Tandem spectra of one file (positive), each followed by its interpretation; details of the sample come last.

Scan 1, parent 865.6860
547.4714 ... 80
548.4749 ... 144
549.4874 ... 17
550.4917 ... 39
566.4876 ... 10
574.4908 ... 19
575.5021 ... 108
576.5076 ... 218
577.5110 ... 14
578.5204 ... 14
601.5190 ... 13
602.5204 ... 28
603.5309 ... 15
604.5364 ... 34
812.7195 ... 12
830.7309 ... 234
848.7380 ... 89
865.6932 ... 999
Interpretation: Tentative composition C53H94NaO7+. This ion alone may not settle the call. RT 542 s.

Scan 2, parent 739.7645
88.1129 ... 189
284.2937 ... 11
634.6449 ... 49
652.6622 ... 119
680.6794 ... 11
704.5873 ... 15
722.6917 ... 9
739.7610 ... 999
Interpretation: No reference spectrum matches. Candidate ion formulas, none certain: C47H99N2O3+ 0.14. Low-mass fragments fit 88.1129 C5H14N+. RT 544 s.

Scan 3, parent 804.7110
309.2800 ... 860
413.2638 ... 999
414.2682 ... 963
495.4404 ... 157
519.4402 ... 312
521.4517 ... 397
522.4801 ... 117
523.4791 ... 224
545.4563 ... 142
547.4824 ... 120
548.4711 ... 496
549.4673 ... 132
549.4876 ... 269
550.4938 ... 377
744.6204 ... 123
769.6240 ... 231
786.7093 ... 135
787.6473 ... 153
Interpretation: Tentative composition C50H94NO6+. RT 546 s.

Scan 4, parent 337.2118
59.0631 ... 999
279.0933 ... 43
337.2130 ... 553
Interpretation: Tentative composition C18H29N2O4+. Much of the strong signal is not assigned to this ion. RT 548 s.

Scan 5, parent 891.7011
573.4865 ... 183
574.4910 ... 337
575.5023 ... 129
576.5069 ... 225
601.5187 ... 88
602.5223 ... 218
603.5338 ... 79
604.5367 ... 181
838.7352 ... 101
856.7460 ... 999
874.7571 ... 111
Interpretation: Tentative composition C55H96NaO7+. Class: Glycerolipids. This ion alone may not settle the call. RT 553 s.

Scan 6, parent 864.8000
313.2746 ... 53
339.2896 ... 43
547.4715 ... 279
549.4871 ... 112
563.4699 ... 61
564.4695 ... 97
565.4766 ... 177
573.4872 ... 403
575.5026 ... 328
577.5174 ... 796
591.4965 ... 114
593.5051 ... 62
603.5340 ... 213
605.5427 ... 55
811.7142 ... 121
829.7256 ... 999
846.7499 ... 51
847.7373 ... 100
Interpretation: Tentative composition C54H106NO6+. The call may need more than this one scan. Much of the strong signal is not assigned to this ion. RT 558 s.

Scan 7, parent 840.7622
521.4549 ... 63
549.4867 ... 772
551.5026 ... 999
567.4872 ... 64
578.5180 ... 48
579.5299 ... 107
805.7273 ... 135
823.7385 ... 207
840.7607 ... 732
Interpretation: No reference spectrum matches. Formula: undetermined. Precursor loses NH3 to 823.7385, H2O + NH3 to 805.7273. RT 562 s.

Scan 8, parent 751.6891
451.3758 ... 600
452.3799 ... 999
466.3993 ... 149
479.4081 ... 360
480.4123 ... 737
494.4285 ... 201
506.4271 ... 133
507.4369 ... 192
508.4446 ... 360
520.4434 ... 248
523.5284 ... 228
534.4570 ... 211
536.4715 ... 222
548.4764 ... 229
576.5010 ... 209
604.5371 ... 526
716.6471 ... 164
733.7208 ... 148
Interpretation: Tentative composition C46H91N2O5+. This ion alone may not settle the call. RT 564 s.

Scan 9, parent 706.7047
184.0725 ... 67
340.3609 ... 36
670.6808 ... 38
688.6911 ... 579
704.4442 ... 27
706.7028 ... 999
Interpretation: Tentative composition C46H92NO3+. This scan alone may not settle the call. RT 566 s.

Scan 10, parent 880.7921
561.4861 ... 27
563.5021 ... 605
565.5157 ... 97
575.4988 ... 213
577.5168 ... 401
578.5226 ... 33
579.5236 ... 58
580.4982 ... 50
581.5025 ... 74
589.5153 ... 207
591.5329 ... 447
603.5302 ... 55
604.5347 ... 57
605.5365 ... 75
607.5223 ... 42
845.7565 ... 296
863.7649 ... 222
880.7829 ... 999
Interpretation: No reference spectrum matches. Formula: undetermined. Precursor loses NH3 to 863.7649, H2O + NH3 to 845.7565. RT 570 s.

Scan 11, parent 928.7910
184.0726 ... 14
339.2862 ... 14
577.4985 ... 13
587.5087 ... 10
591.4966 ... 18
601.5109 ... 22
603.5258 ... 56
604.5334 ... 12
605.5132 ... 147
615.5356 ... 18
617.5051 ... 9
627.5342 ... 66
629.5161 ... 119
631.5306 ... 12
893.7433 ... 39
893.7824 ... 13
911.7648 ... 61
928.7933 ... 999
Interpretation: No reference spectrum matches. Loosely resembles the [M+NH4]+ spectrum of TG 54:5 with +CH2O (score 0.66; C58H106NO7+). Formula: undetermined. Precursor loses NH3 to 911.7648. RT 571 s.

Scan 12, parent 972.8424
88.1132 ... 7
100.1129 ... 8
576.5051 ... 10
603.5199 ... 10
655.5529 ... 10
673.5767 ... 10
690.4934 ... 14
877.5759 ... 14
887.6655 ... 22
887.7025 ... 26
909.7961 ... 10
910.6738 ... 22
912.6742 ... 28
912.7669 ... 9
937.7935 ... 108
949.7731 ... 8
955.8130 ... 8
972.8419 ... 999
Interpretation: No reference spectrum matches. Formula: undetermined. Low-mass fragments fit 100.1129 C6H14N+, 88.1132 C5H14N+. RT 573 s.

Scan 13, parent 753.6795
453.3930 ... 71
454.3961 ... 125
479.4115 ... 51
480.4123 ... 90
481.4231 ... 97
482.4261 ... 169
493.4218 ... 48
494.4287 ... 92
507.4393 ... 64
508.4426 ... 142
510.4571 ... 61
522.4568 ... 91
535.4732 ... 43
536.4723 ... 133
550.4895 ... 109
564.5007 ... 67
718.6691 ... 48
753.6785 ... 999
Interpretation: Tentative composition C46H90NO6+. What was isolated is the M+1 isotope of that ion. RT 579 s.

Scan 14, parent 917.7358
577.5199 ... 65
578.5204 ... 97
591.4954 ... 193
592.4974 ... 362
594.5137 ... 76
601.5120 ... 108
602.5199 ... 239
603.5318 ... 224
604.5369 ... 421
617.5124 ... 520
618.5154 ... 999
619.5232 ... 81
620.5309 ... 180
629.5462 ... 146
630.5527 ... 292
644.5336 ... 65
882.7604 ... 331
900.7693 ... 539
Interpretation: Tentative composition C59H98NO6+. What was isolated is the M+1 isotope of that ion. RT 580 s.

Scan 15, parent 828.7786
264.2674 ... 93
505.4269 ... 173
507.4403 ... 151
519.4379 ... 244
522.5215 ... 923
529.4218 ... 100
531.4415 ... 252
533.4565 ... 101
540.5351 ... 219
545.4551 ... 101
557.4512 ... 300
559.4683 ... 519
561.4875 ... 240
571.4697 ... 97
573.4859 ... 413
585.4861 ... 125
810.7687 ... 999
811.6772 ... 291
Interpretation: C54H102NO4+; most likely C54H101NO4 as [M+H]+. No structure assigned. RT 582 s.
Candidates for C54H101NO4 [M+H]+, with the chance of each: CCCCCCCCC=CCCCCCCCC(=O)NC(COC(=O)CCCCCCCC=CCCCCCCCC)C(O)C=CCCCCCCCCCCCCC: 0.10; other: 0.90
Assigned peaks: 264.2674 C18H34N+; 505.4269 C32H57O4+; 507.4403 C32H59O4+; 519.4379 C33H59O4+; 522.5215 C34H68NO2+; 531.4415 C34H59O4+; 533.4565 C34H61O4+; 540.5351 C34H70NO3+; 545.4551 C35H61O4+; 559.4683 C36H63O4+; 561.4875 C36H65O4+; 573.4859 C37H65O4+; 810.7687 C54H100NO3+ (loss of H2O)

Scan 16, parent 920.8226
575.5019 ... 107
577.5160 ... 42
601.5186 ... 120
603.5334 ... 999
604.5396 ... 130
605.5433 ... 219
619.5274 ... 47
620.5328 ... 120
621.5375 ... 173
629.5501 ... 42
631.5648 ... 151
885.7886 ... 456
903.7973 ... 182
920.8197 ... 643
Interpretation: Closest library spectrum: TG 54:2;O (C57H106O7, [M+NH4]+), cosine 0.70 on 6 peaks; too weak to name it. Formula: undetermined. Precursor loses NH3 to 903.7973, H2O + NH3 to 885.7886. RT 582 s.

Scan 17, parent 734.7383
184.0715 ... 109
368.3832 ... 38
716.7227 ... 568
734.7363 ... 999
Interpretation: A weak lead: Cer 48:1;O2, C48H95NO3, [M+H]+. RT 584 s.
Assigned peaks: 716.7227 C48H94NO2+ (loss of H2O); 734.7363 precursor

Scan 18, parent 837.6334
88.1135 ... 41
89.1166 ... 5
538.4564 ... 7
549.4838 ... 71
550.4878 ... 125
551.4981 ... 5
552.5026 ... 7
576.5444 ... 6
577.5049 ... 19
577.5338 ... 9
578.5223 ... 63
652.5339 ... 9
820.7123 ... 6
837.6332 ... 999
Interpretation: Tentative composition C51H90KO6+. RT 585 s.
Assigned peaks: 550.4878 C37H67K+•; 551.4981 C37H68K+; 578.5223 C39H71K+•; 837.6332 precursor

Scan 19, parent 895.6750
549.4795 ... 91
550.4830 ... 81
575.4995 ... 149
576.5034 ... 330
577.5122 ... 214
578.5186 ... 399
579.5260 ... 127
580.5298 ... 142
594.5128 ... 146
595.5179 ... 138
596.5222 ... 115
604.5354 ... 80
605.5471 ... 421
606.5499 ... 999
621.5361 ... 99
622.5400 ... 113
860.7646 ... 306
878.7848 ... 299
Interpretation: Tentative composition C57H92NaO6+. This ion alone may not settle the call. RT 585 s.

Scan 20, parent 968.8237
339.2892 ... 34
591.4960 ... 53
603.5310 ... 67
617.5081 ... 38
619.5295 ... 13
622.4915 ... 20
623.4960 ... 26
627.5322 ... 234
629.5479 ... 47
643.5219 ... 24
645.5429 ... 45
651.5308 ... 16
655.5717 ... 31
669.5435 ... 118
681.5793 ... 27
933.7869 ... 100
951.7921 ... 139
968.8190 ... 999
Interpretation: Tentative composition C59H111NNaO7+. This ion alone may not settle the call. RT 586 s.
Assigned peaks: 617.5081 C37H70NaO5+; 651.5308 C41H72NaO4+; 669.5435 C41H74NaO5+; 681.5793 C43H78NaO4+; 951.7921 C59H108NaO7+ (loss of NH3); 968.8190 precursor

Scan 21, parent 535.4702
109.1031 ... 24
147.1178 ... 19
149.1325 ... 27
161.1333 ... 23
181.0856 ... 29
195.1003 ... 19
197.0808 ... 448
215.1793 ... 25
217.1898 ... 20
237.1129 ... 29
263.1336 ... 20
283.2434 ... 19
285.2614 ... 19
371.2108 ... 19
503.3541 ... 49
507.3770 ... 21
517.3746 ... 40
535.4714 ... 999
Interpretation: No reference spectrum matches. Candidate ion formulas, none certain: C34H63O4+ 0.57. The first would be C34H62O4 as [M+H]+. Assuming C34H63O4+: peaks explained: 283.2434 C21H31+, 215.1793 C16H23+, 197.0808 C10H13O4+, 195.1003 C11H15O3+, 181.0856 C10H13O3+, 161.1333 C12H17+, 149.1325 C11H17+, 147.1178 C11H15+. RT 597 s.

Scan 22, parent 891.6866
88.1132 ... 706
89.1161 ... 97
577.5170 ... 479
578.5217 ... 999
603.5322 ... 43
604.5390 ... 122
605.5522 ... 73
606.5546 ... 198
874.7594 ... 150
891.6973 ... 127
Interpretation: Tentative composition C55H96KO6+. RT 608 s.
Assigned peaks: 577.5170 C37H69O4+; 578.5217 C39H71K+•; 603.5322 C39H71O4+; 605.5522 C39H73O4+

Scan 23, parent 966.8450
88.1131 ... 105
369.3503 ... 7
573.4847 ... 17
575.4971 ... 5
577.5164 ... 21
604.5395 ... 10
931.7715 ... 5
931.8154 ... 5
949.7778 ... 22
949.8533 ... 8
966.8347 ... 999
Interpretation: Tentative composition C62H112NO6+. This scan alone may not settle the call. RT 614 s.
Assigned peaks: 369.3503 C27H45+; 573.4847 C37H65O4+; 577.5164 C37H69O4+; 931.8154 C62H107O5+ (loss of H2O + NH3)

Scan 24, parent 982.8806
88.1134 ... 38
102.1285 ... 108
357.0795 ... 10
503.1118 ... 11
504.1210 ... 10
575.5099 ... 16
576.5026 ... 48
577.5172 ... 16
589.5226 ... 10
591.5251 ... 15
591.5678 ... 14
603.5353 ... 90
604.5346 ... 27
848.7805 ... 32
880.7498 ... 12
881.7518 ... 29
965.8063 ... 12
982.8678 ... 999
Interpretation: Tentative composition C63H116NO6+. Class: Glycerolipids. RT 622 s.
Assigned peaks: 576.5026 C36H66NO4+; 577.5172 C37H69O4+; 589.5226 C38H69O4+; 591.5251 C37H69NO4+•; 591.5678 C39H75O3+; 603.5353 C39H71O4+; 604.5346 C38H70NO4+; 848.7805 C57H102NO3+; 880.7498 C57H100O6+•

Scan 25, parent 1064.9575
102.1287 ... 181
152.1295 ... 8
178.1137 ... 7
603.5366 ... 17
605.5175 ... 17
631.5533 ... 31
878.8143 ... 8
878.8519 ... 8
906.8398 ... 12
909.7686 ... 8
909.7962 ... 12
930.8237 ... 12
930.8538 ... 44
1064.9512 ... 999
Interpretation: Tentative composition C69H126NO6+. RT 647 s.
Assigned peaks: 603.5366 C39H71O4+; 631.5533 C40H73NO4+•; 878.8143 C55H108NO6+; 878.8519 C56H112NO5+; 909.7962 C59H105O6+; 1064.9512 precursor

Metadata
Organism: Homo sapiens
This injection: medium: delipidated serum DMEM; method: positive mode QTOF lipidomics; material: cultured hepatoma cells; time: 24 h; genotype: GCKR wild-type overexpression; treatment: oleic acid 200 uM; strain: HuH-7 Lok
Title: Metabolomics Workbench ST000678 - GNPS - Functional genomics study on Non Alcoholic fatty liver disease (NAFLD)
